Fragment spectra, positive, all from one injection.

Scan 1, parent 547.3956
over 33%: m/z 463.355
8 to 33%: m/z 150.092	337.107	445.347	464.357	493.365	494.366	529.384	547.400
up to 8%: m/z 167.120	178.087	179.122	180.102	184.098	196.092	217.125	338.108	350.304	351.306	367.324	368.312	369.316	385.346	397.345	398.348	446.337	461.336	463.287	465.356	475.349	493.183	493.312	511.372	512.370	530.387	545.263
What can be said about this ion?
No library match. No confident formula. Precursor loses H2O to 529.384, 3 H2O to 493.365. Low-mass fragments fit 150.092 C9H12NO+. tR 307 s.

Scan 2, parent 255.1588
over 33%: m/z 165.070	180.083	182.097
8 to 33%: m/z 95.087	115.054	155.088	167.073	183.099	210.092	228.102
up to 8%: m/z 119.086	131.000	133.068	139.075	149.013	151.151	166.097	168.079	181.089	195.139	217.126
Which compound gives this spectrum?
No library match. No confident formula. Low-mass fragments fit 119.086 C9H11+, 95.087 C7H11+. tR 332 s.

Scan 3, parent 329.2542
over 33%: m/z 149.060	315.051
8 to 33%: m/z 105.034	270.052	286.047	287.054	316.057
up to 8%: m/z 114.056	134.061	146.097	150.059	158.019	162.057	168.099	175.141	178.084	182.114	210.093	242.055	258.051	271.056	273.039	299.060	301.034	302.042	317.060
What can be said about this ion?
Ion formula probably C16H33N4O3+. A better scan would help confirm this. Some main peaks are unassigned, so the spectrum may be mixed. tR 299 s.

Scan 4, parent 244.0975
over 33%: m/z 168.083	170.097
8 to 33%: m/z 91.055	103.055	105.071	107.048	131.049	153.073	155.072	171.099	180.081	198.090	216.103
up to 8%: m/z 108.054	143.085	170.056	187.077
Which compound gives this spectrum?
Tentatively 2-(2-formylpyrrol-1-yl)-3-phenylpropanoic acid, O=Cc1cccn1C(Cc1ccccc1)C(=O)O (C14H13NO3, [M+H]+). Confidence 0.69. tR 300 s.
Chance of each structure for C14H13NO3 [M+H]+: 0.69 2-(2-formylpyrrol-1-yl)-3-phenylpropanoic acid, O=Cc1cccn1C(Cc1ccccc1)C(=O)O; 0.04 O=C(O)C1=CCC2C(Cc3ccccc3)C(=O)N12; 0.27 other

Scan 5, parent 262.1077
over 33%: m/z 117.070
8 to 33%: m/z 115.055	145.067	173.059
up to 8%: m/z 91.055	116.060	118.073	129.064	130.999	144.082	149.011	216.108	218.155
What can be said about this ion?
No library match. Ranked ion formulas (unconfirmed): C14H16NO4+ 0.91. Top candidate: [M+H]+ of C14H15NO4. Low-mass fragments fit 117.070 C9H9+, 115.055 C9H7+. tR 282 s.

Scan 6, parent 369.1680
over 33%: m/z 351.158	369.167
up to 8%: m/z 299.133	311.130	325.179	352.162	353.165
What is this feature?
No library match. No confident formula. Precursor loses H2O to 351.158, CO2 to 325.179. tR 369 s.

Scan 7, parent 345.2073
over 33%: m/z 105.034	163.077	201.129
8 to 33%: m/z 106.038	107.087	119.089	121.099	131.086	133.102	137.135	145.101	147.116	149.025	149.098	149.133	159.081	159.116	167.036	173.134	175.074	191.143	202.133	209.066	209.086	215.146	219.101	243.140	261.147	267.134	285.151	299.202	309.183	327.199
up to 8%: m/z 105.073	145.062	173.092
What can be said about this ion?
Likely formula C21H28O4 ([M+H]+, ion C21H29O4+). Confidence 0.74. tR 284 s.
Chance of each structure for C21H30O5 [M+H-H2O]+: 0.10 Isohumulone, CC(C)=CCC(=O)C1(O)C(O)=C(C(=O)CC(C)C)C(=O)C1CC=C(C)C; 0.90 other

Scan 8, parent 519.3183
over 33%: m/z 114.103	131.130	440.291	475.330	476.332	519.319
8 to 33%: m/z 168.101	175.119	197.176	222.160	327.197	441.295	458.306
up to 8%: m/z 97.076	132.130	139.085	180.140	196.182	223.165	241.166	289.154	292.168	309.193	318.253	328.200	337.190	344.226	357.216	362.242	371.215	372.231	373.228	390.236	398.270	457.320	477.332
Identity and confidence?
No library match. No confident formula. Precursor loses CO2 to 475.330. Low-mass fragments fit 131.130 C5H15N4+, 97.076 C5H9N2+. tR 317 s.

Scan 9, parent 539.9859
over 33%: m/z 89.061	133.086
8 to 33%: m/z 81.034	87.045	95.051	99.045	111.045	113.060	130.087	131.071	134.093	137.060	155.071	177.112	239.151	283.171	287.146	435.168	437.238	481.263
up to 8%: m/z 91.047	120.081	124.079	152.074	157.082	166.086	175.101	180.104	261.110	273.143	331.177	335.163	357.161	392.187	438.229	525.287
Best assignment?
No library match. No confident formula. Low-mass fragments fit 155.071 C8H11O3+, 137.060 C8H9O2+, 131.071 C6H11O3+, 130.087 C6H12NO2+, 111.045 C6H7O2+, 99.045 C5H7O2+, 87.045 C4H7O2+, 81.034 C5H5O+. tR 277 s.

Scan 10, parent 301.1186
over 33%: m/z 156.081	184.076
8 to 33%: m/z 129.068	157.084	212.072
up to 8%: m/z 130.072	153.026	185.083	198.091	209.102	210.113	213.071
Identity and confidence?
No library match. Ranked ion formulas (unconfirmed): C16H17N2O4+ 0.79. Top candidate: [M+H]+ of C16H16N2O4. Low-mass fragments fit 156.081 C11H10N+. tR 281 s.

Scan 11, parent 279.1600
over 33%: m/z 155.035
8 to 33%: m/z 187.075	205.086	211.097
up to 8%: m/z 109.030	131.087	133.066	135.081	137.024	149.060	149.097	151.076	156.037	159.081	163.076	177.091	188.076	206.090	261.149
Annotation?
Tentatively CC(C)=CCC1=C(O)C(O)(CC=C(C)C)C(=O)CC1=O (C16H22O4, [M+H]+). Confidence 0.53. tR 320 s.
Chance of each structure for C16H22O4 [M+H]+: 0.53 CC(C)=CCC1=C(O)C(O)(CC=C(C)C)C(=O)CC1=O; 0.47 other

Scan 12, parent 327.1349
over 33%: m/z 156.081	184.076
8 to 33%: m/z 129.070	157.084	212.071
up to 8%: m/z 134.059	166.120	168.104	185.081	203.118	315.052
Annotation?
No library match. No confident formula. Low-mass fragments fit 156.081 C11H10N+, 129.070 C10H9+. tR 302 s.

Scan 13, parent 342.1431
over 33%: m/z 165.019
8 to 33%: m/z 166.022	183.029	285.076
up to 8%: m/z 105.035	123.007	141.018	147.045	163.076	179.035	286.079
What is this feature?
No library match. Ranked ion formulas (unconfirmed): C16H21N3NaO4+ 0.14. tR 360 s.

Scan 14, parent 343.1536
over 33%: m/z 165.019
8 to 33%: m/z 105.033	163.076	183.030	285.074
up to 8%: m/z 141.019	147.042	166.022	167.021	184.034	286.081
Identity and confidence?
Likely formula C20H22O5 ([M+H]+, ion C20H23O5+). Confidence 0.84. tR 359 s.
Chance of each structure for C20H22O5 [M+H]+: 0.06 CC(C)CCc1c(O)cc(O)c2c1OC(c1ccc(O)cc1)CC2=O; 0.05 CC(C)CCc1c(O)cc2c(c1O)C(=O)CC(c1ccc(O)cc1)O2; 0.89 other

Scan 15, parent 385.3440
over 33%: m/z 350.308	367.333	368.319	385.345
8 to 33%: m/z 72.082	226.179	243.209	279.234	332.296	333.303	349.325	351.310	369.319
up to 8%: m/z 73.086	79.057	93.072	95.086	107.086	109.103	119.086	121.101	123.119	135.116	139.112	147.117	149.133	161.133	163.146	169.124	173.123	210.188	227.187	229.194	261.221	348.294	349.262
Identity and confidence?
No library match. No confident formula. Precursor loses NH3 to 368.319, H2O to 367.333, H2O + NH3 to 350.308. Low-mass fragments fit 169.124 C10H17O2+, 139.112 C9H15O+, 135.116 C10H15+, 107.086 C8H11+, 95.086 C7H11+. tR 313 s.

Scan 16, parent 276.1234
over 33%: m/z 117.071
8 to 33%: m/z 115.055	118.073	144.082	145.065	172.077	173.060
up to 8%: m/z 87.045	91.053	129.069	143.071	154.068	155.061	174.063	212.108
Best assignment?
Likely formula C15H17NO4 ([M+H]+, ion C15H18NO4+). Confidence 0.70. tR 279 s.

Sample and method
Source given for the study: food metagenome
Mass spectrometer: maXis
Method: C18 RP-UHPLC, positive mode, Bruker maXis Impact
Extract: ethanol extraction
Beverage category: beer
Material: Ballast Point Russian Imperial Stout-9.8% ABV
Project: GFOP beverage
